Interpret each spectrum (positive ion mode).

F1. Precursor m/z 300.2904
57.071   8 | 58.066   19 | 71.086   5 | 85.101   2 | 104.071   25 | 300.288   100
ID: Formula candidates: C18H38NO2+ 0.83. The first would be C18H37NO2 as [M+H]+. Under C18H38NO2+: main product ions: 104.071 C4H10NO2+, 85.101 C6H13+, 71.086 C5H11+, 58.066 C3H8N+, 57.071 C4H9+. RT = 248 s

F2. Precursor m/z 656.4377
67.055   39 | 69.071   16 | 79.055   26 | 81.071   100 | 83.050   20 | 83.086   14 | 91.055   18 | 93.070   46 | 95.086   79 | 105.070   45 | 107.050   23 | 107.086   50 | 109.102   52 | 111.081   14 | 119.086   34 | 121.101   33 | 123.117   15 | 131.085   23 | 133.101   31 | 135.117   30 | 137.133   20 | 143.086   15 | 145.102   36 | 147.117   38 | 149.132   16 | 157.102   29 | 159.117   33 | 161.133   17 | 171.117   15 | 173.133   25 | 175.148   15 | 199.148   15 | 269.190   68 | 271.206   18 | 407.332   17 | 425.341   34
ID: Ion formula probably C35H62NO10+. RT = 261 s.
Assigned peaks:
  67.055 = C5H7+
  69.071 = C5H9+
  79.055 = C6H7+
  81.071 = C6H9+
  83.050 = C5H7O+
  83.086 = C6H11+
  91.055 = C7H7+
  93.070 = C7H9+
  95.086 = C7H11+
  105.070 = C8H9+
  107.050 = C7H7O+
  107.086 = C8H11+
  109.102 = C8H13+
  111.081 = C7H11O+
  119.086 = C9H11+
  121.101 = C9H13+
  123.117 = C9H15+
  131.085 = C10H11+
  133.101 = C10H13+
  135.117 = C10H15+
  137.133 = C10H17+
  143.086 = C11H11+
  145.102 = C11H13+
  147.117 = C11H15+
  149.132 = C11H17+
  157.102 = C12H13+
  159.117 = C12H15+
  161.133 = C12H17+
  171.117 = C13H15+
  173.133 = C13H17+
  175.148 = C13H19+
  199.148 = C15H19+
  269.190 = C19H25O+
  271.206 = C19H27O+

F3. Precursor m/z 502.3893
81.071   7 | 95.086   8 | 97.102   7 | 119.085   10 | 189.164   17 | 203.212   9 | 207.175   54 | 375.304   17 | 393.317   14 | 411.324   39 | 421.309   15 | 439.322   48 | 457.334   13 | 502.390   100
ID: Ion formula probably C31H52NO4+. RT = 263 s.
Assigned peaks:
  81.071 = C6H9+
  95.086 = C7H11+
  97.102 = C7H13+
  119.085 = C9H11+
  189.164 = C14H21+
  207.175 = C14H23O+
  375.304 = C28H39+
  393.317 = C28H41O+
  411.324 = C28H43O2+
  421.309 = C29H41O2+
  439.322 = C29H43O3+
  457.334 = C29H45O4+
  502.390 = C31H52NO4+ (precursor)

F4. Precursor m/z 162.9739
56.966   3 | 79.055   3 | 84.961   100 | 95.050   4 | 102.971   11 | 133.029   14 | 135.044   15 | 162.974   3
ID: Reads as calcium adduct ion (CaC3H7O3S+). RT = 266 s

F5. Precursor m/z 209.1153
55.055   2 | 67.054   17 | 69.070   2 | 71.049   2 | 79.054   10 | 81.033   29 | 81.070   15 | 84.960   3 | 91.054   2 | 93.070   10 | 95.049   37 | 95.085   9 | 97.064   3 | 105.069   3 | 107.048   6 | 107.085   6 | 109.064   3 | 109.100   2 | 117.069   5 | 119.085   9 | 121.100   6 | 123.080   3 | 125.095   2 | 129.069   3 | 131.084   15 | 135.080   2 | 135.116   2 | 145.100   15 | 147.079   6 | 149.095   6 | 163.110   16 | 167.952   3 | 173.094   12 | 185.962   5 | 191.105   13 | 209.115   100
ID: Ion formula probably C10H18NaO3+. This spectrum alone may not be enough to confirm it. RT = 220 s.
Assigned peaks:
  55.055 = C4H7+
  67.054 = C5H7+
  69.070 = C5H9+
  71.049 = C4H7O+
  79.054 = C6H7+
  81.033 = C5H5O+
  81.070 = C6H9+
  91.054 = C7H7+
  93.070 = C7H9+
  95.049 = C6H7O+
  95.085 = C7H11+
  97.064 = C6H9O+
  105.069 = C8H9+
  107.048 = C7H7O+
  107.085 = C8H11+
  109.064 = C7H9O+
  147.079 = C8H12NaO+
  149.095 = C8H14NaO+
  163.110 = C9H16NaO+
  191.105 = C10H16NaO2+
  209.115 = C10H18NaO3+ (precursor)

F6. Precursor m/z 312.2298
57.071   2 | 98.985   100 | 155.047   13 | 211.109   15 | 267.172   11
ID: Ion C14H35NO4P+, likely [M+NH4]+ of C14H31O4P; structure open. RT = 259 s.
Assigned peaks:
  98.985 = H4O4P+
  155.047 = C4H12O4P+
  211.109 = C8H20O4P+
  267.172 = C12H28O4P+
Possible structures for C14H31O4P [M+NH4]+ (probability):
  dibutyl hexyl phosphate, CCCCCCOP(=O)(OCCCC)OCCCC, p=0.11
  butyl ethyl octyl phosphate, CCCCCCCCOP(=O)(OCC)OCCCC, p=0.04
  something else, p=0.85

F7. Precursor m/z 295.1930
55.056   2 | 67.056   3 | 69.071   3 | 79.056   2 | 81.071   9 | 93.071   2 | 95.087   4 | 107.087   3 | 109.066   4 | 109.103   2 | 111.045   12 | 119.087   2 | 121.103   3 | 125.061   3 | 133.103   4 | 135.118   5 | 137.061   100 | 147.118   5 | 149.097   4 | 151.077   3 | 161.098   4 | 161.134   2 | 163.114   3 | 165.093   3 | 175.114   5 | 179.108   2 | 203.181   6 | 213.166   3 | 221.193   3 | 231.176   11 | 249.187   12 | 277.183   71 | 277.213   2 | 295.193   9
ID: Neutral losses: H2O to 277.183, CH2O2 to 249.187, CH2O2 + H2O to 231.176. RT = 246 s

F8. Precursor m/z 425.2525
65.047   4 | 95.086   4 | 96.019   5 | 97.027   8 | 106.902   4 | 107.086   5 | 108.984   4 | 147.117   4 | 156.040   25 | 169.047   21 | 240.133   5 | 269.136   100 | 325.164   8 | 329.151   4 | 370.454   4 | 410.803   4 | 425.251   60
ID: Formula candidates: C21H38NaO7+ 0.11. RT = 231 s

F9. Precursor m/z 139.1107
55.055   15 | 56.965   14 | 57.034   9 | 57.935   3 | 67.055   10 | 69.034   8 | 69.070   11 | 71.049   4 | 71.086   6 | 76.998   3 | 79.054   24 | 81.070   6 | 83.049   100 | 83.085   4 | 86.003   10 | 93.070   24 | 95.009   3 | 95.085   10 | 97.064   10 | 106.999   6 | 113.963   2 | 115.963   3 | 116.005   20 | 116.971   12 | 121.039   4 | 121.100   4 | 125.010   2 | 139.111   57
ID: Ion C9H15O+, likely [M+H]+ of C9H14O; structure open. RT = 249 s.
Assigned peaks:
  55.055 = C4H7+
  57.034 = C3H5O+
  67.055 = C5H7+
  69.034 = C4H5O+
  69.070 = C5H9+
  71.049 = C4H7O+
  71.086 = C5H11+
  79.054 = C6H7+
  81.070 = C6H9+
  83.049 = C5H7O+
  93.070 = C7H9+
  95.085 = C7H11+
  97.064 = C6H9O+
  139.111 = C9H15O+ (precursor)
Possible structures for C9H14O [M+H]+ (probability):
  2,4-Nonadienal, CCCCC=CC=CC=O, p=0.42
  2-pentylfuran, CCCCCc1ccco1, p=0.09
  something else, p=0.49

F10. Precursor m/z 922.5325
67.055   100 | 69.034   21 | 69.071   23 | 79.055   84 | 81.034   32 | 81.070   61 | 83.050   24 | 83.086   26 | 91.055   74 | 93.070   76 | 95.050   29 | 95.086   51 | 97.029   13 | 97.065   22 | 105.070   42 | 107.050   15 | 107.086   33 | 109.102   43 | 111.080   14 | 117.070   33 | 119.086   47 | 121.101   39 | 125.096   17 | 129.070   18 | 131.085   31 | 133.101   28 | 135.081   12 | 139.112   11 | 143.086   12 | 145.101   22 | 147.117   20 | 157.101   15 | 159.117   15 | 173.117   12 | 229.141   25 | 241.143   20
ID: By mass alone: 159.117 C12H15+, 157.101 C12H13+, 147.117 C11H15+, 145.101 C11H13+, 143.086 C11H11+, 133.101 C10H13+, 131.085 C10H11+, 129.070 C10H9+, 121.101 C9H13+, 119.086 C9H11+, 117.070 C9H9+, 109.102 C8H13+, 107.086 C8H11+, 107.050 C7H7O+, 105.070 C8H9+, 95.086 C7H11+, 95.050 C6H7O+, 93.070 C7H9+, 91.055 C7H7+, 83.086 C6H11+, 83.050 C5H7O+, 81.070 C6H9+, 81.034 C5H5O+, 79.055 C6H7+, 69.071 C5H9+, 69.034 C4H5O+, 67.055 C5H7+. Often a marker: 91.055 (benzyl or tropylium); isomers are possible. RT = 257 s

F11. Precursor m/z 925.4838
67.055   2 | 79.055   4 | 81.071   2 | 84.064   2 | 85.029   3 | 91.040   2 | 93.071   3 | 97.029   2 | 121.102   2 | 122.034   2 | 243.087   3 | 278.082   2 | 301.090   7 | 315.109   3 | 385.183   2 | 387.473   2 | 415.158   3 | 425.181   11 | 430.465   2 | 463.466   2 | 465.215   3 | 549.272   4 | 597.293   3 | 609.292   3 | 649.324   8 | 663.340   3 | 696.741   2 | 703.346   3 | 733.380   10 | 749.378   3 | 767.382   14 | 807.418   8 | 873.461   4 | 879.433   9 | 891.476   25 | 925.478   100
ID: By mass alone: 122.034 C5H4N3O+, 121.102 C9H13+, 97.029 C5H5O2+, 93.071 C7H9+, 91.040 C3H7O3+, 85.029 C4H5O2+, 81.071 C6H9+, 79.055 C6H7+. RT = 247 s

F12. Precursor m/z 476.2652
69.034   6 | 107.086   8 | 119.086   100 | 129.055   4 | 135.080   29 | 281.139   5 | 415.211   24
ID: Formula candidates: C26H38NO7+ 0.55. Under C26H38NO7+: fragment formulas: 415.211 C24H31O6+, 281.139 C15H21O5+, 135.080 C9H11O+, 119.086 C9H11+, 107.086 C8H11+, 69.034 C4H5O+. RT = 229 s

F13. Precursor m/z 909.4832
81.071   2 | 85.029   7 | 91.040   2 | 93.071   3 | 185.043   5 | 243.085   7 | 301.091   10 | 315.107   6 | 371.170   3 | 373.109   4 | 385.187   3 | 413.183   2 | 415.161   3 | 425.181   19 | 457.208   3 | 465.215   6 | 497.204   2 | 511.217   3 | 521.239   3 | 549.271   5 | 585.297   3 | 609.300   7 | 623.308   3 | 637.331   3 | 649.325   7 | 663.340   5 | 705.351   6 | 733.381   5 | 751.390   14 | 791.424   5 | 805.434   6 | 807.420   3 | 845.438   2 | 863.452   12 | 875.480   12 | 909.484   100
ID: Ion formula probably C45H74NaO17+. RT = 245 s.
Assigned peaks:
  81.071 = C6H9+
  85.029 = C4H5O2+
  91.040 = C3H7O3+
  93.071 = C7H9+
  185.043 = C6H10NaO5+
  373.109 = C23H17O5+
  385.187 = C19H29O8+
  413.183 = C20H29O9+
  457.208 = C22H33O10+
  465.215 = C24H33O9+
  497.204 = C24H33O11+
  609.300 = C24H49O17+
  637.331 = C26H53O17+
  705.351 = C35H54NaO13+
  733.381 = C37H58NaO13+
  909.484 = C45H74NaO17+ (precursor)

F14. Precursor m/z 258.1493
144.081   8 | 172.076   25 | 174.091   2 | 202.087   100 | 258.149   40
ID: Ion C16H20NO2+, likely [M+H]+ of C16H19NO2; structure open. Class: Quinolines and derivatives. RT = 235 s.
Assigned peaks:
  144.081 = C10H10N+
  172.076 = C11H10NO+
  202.087 = C12H12NO2+
  258.149 = C16H20NO2+ (precursor)

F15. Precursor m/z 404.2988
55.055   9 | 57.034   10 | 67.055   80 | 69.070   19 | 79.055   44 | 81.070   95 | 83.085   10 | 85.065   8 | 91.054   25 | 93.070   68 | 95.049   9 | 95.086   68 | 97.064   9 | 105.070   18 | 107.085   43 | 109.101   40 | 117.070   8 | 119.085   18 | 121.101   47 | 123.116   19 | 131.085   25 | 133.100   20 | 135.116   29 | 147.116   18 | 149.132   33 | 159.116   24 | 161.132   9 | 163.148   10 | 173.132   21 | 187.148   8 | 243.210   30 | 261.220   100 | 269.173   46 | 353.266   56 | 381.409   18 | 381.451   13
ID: Ion C21H42NO6+, likely [M+NH4]+ of C21H38O6; structure open. RT = 256 s.
Assigned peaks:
  55.055 = C4H7+
  57.034 = C3H5O+
  67.055 = C5H7+
  69.070 = C5H9+
  79.055 = C6H7+
  81.070 = C6H9+
  83.085 = C6H11+
  85.065 = C5H9O+
  91.054 = C7H7+
  93.070 = C7H9+
  95.049 = C6H7O+
  95.086 = C7H11+
  97.064 = C6H9O+
  105.070 = C8H9+
  107.085 = C8H11+
  109.101 = C8H13+
  117.070 = C9H9+
  119.085 = C9H11+
  121.101 = C9H13+
  123.116 = C9H15+
  131.085 = C10H11+
  149.132 = C11H17+
  161.132 = C12H17+
  163.148 = C12H19+
  173.132 = C13H17+
  187.148 = C14H19+
  243.210 = C18H27+

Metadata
Species: Plumeria rubra
Acquired on: Q Exactive
Material: leaves
Method: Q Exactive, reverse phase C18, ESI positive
Extract: ethyl acetate (100%)
Data set: sdiv ecometabolomics toydataset
